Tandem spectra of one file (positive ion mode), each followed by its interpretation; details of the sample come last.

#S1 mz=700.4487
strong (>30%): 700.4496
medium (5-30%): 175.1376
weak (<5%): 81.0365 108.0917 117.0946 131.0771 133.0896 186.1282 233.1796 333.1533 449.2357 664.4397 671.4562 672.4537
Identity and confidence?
Mass differences fit CO to 672.4537. Eluted at 7.9 min.

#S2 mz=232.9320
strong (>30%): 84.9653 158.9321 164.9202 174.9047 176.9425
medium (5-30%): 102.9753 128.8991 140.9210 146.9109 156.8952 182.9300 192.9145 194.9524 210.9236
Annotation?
Reads as inorganic or metal-containing ion. Eluted at 12.4 min.

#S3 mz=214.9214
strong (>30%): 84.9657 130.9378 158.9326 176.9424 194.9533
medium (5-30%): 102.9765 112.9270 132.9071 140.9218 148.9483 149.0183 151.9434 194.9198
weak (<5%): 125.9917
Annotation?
Reads as inorganic or metal-containing ion. Eluted at 12.5 min.

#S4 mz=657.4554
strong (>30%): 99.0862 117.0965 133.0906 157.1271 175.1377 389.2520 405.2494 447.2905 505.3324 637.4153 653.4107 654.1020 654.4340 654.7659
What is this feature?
Best ion formula, uncertain: C34H66NaO10+. This spectrum alone may not be enough to confirm it. Much of the strong signal is not assigned to this ion. Eluted at 9.5 min.

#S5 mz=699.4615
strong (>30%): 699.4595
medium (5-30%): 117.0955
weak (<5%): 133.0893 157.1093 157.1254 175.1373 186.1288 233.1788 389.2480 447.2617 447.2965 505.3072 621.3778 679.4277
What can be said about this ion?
Not annotated. Eluted at 8.6 min.

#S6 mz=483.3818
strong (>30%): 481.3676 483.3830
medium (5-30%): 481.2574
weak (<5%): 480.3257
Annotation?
Best ion formula, uncertain: C30H52NaO3+. A better scan would help confirm this. Eluted at 8.1 min.

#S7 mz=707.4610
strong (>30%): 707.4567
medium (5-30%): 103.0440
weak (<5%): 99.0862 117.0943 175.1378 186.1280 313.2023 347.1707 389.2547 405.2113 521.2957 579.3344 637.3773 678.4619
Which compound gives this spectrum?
Best ion formula, uncertain: C34H68NaO13+. A better scan would help confirm this. Eluted at 8.2 min.

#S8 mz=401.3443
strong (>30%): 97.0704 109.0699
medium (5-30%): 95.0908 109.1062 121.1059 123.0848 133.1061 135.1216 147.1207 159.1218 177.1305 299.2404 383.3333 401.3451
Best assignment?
C27H45O2+; most likely C27H44O2 as [M+H]+. No structure assigned. Much of the strong signal is not assigned to this ion. Eluted at 8.2 min.

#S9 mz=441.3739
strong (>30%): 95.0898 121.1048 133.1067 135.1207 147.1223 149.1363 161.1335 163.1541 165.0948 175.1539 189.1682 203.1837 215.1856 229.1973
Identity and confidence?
Composition C30H49O2+; not identified further. A better scan would help confirm this. Much of the strong signal is not assigned to this ion. Eluted at 7.6 min.

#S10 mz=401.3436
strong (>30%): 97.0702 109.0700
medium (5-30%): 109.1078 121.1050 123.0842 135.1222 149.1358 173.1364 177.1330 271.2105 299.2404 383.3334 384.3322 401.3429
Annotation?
C27H45O2+; most likely C27H44O2 as [M+H]+. No structure assigned. Much of the strong signal is not assigned to this ion. Eluted at 8.1 min.

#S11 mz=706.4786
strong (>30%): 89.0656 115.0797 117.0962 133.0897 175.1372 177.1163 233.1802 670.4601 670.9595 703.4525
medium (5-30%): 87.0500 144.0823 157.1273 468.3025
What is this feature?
Mass differences fit 2 H2O to 670.4601. Low-mass fragments fit 144.0823 C10H10N+. Eluted at 9.0 min.

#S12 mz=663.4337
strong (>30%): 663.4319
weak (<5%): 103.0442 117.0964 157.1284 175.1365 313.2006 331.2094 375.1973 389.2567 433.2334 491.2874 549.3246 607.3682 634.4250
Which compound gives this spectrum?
Mass differences fit C4H8 to 607.3682. Eluted at 8.2 min.

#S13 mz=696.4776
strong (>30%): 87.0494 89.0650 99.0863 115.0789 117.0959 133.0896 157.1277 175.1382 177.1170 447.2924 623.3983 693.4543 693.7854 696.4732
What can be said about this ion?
No annotation. Eluted at 9.2 min.

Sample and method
MS platform: impact
Preparation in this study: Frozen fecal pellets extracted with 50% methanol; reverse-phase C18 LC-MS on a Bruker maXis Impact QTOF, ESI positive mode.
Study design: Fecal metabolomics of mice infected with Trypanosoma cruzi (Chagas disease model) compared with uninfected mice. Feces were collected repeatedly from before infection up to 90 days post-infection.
Sample: method: LC-MS C18 positive ESI, maXis Impact; run type: pooled QC
Keywords: Chagas, fecal, Trypanosoma cruzi
